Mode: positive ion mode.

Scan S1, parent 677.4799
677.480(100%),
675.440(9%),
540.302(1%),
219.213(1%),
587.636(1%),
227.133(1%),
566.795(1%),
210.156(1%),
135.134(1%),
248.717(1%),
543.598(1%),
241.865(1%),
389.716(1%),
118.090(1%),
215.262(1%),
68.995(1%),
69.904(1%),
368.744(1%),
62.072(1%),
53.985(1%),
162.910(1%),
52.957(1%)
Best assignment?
The ion is C34H70NaO11+. Another ion of the same compound would help confirm this. tR 9.8 min.

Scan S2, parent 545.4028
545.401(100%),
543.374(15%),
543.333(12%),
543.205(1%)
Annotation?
Ion formula probably C30H57O8+. This scan alone may not settle the call. tR 9.8 min.

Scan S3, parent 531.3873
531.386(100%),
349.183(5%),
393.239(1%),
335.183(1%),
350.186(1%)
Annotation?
Ion formula probably C27H56NaO8+. Confidence 0.51. tR 9.5 min.
Candidates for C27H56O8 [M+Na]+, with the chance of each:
  15% CCCCCCCCCCCCCOCCOCCOCCOCCOCCOCCOCCO
  85% none of these
Peaks:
  531.386 C27H56NaO8+ (precursor)
  349.183 C14H30NaO8+

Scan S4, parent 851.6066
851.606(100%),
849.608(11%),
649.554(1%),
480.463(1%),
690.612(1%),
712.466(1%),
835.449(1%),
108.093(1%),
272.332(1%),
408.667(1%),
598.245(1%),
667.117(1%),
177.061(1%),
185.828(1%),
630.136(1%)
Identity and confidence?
Ion formula probably C43H88NaO14+. Another ion of the same compound would help confirm this. tR 10.0 min.

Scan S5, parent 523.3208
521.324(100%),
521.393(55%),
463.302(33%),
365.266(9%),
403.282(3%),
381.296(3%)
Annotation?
Ion formula probably C27H48NaO8+. This scan alone may not settle the call. Much of the strong signal is not assigned to this ion. tR 9.9 min.

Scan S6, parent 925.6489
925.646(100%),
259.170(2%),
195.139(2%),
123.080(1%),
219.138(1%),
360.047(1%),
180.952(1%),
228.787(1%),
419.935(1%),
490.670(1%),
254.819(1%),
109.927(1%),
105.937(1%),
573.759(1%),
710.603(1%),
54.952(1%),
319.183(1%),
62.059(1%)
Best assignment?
Ion formula probably C46H94NaO16+. Another ion of the same compound would help confirm this. tR 10.2 min.

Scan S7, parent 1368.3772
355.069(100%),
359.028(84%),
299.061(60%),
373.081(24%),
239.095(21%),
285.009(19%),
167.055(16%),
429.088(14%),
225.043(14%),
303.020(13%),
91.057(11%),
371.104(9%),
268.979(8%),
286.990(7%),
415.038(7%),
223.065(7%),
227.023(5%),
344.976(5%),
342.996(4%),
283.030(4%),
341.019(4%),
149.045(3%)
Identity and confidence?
Reads as siloxane background ion. Confidence 0.95. tR 10.4 min.

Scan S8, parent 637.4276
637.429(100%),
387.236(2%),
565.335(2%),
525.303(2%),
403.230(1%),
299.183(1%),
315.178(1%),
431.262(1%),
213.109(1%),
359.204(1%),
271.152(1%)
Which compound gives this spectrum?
Formula candidates: C34H62NaO9+ (score 0.48, explains 100%). tR 9.5 min.

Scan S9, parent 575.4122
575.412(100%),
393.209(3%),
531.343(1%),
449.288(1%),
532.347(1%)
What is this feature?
Ion formula probably C29H60NaO9+. Confidence 0.51. tR 9.5 min.
Peaks:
  575.412 C29H60NaO9+ (precursor)
  393.209 C16H34NaO9+

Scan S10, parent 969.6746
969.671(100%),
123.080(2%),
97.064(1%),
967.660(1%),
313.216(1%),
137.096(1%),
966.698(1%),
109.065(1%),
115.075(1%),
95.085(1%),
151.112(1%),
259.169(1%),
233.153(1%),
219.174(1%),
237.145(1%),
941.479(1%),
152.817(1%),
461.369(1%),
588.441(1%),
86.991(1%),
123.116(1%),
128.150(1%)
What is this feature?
Tentatively CCCCCCCCCCCCCCCCOCCOCCOCCOCCOCCOCCOCCOCCOCCOCCOCCOCCOCCOCCOCCOCCO or a related isomer (C48H98O17, [M+Na]+). Another ion of the same compound would help confirm this. Confidence 0.50. tR 10.1 min.
Peaks:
  969.671 C48H98NaO17+ (precursor)
  313.216 C21H29O2+
  259.169 C17H23O2+
  233.153 C15H21O2+
  219.174 C15H23O+
  151.112 C10H15O+
  137.096 C9H13O+
  123.116 C9H15+
  123.080 C8H11O+
  115.075 C6H11O2+
  109.065 C7H9O+
  97.064 C6H9O+
  95.085 C7H11+

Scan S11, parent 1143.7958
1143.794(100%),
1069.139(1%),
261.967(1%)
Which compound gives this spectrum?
Ion formula probably C57H116NaO20+. Another ion of the same compound would help confirm this. tR 9.7 min.

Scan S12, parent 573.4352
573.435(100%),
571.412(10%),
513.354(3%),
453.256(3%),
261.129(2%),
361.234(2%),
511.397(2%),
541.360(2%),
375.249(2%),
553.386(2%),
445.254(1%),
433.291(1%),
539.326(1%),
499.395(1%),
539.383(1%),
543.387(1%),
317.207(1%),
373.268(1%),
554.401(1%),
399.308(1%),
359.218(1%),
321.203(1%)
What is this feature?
Ion formula probably C30H62NaO8+. Another ion of the same compound would help confirm this. tR 10.3 min.

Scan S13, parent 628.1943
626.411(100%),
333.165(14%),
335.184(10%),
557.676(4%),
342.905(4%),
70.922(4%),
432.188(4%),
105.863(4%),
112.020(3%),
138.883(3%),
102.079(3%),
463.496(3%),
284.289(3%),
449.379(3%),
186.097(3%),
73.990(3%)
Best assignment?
Reads as siloxane background ion. This scan alone may not settle the call. Confidence 0.93. tR 10.1 min.

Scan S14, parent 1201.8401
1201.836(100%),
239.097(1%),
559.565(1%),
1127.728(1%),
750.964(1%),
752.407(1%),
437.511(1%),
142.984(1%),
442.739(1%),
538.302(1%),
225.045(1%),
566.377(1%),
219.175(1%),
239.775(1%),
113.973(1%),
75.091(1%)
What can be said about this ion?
Ion formula probably C60H122NaO21+. Another ion of the same compound would help confirm this. tR 9.8 min.

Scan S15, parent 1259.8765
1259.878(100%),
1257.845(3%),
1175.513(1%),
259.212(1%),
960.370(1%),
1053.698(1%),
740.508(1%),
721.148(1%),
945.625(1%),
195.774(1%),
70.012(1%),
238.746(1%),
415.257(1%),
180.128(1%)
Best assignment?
Ion formula probably C63H128NaO22+. Another ion of the same compound would help confirm this. tR 10.1 min.

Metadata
MS platform: LTQ Orbitrap Elite
This injection: run type: blank; method: HCD 25 fragmentation
Project: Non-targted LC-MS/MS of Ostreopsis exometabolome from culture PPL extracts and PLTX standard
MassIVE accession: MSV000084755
